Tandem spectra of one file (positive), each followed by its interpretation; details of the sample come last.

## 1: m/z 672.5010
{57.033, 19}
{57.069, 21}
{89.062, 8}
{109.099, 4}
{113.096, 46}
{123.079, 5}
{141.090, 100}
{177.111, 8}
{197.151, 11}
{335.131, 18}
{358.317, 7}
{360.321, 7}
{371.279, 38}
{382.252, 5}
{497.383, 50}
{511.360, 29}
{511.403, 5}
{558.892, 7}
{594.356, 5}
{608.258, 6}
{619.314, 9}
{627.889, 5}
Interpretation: No confident match or formula. Eluted at 17.1 min.

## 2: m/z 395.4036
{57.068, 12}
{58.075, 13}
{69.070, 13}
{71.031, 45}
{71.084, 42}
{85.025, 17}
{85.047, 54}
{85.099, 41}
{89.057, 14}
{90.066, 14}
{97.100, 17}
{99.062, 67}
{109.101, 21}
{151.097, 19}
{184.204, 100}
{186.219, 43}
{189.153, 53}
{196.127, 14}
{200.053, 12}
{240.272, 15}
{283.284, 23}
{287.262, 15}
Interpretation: Unknown. Eluted at 17.1 min.

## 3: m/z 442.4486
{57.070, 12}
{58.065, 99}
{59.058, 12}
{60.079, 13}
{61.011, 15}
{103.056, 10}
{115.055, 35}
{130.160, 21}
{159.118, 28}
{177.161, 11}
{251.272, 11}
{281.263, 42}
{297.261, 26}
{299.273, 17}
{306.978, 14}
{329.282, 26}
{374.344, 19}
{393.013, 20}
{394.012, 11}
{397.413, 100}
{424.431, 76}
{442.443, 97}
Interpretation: No annotation. Eluted at 17.0 min.

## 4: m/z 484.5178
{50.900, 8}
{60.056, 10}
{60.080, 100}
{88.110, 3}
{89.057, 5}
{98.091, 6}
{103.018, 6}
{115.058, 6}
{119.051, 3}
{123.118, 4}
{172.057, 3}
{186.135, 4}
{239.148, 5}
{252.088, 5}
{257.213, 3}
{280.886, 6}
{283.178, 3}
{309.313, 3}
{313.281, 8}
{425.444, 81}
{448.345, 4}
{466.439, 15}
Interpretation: Mass differences fit C3H9N to 425.444. Eluted at 16.9 min.

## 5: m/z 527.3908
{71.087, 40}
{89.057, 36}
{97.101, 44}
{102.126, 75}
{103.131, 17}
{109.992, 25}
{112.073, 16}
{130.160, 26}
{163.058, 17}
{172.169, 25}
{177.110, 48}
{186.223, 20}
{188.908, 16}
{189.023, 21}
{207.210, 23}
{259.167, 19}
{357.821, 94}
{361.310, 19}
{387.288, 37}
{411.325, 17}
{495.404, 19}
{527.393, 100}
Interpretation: Unassigned. Eluted at 17.1 min.

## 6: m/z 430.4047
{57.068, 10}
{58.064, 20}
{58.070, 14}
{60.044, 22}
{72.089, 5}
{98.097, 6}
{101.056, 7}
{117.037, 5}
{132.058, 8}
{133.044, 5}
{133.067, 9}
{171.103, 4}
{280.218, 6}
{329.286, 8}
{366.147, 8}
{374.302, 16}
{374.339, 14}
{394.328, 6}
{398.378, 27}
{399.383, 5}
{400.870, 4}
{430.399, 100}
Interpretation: Composition C27H53NNaO+; not identified further. Another ion of the same compound would help confirm this. Eluted at 17.0 min.

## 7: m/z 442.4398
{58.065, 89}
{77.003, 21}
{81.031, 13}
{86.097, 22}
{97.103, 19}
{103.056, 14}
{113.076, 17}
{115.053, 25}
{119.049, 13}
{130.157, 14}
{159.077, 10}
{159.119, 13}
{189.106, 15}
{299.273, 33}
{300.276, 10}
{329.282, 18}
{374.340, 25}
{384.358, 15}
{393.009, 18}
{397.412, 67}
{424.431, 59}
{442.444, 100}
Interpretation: No confident match or formula. Eluted at 17.0 min.

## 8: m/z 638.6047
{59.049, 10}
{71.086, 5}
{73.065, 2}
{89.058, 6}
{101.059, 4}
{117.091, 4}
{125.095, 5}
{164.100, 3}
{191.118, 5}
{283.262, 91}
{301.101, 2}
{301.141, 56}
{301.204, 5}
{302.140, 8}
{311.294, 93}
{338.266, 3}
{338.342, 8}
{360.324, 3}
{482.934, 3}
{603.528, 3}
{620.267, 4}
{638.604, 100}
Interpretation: Tentative formulas, best first: C40H80NO4+ (85% of fragment height). Eluted at 17.1 min.

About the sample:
Instrument: 6545 Q-TOF LC/MS
Run type: blank
Study: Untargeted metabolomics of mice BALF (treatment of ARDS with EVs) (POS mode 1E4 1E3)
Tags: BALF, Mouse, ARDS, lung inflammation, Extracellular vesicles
